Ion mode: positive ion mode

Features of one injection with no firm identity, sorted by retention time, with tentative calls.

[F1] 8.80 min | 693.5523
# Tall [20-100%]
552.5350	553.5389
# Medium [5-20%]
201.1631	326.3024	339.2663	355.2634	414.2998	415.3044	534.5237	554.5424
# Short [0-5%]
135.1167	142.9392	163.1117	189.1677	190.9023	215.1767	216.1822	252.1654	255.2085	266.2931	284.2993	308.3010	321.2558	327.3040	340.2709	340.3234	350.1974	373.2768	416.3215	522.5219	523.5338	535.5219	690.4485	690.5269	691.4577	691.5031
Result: Reads as inorganic or metal-containing ion. Confidence 0.80.

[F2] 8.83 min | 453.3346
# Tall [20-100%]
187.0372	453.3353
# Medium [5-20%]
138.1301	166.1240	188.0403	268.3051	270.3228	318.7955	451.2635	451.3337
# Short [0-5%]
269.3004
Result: Likely formula C28H46O3 ([M+Na]+, ion C28H46NaO3+). Another ion of the same compound would help confirm this. Confidence 0.71.
Peaks: 187.0372 C9H8NaO3+

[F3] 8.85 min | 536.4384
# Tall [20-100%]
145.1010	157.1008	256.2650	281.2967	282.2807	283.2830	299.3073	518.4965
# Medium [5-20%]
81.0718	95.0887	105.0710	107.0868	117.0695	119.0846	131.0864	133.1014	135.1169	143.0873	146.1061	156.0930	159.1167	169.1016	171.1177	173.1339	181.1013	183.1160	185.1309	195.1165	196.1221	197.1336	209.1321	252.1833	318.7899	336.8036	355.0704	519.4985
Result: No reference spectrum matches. Formula: undetermined. By mass alone: 173.1339 C13H17+, 171.1177 C13H15+, 169.1016 C13H13+, 159.1167 C12H15+, 145.1010 C11H13+, 135.1169 C10H15+, 133.1014 C10H13+, 131.0864 C10H11+, 117.0695 C9H9+, 107.0868 C8H11+, 105.0710 C8H9+.
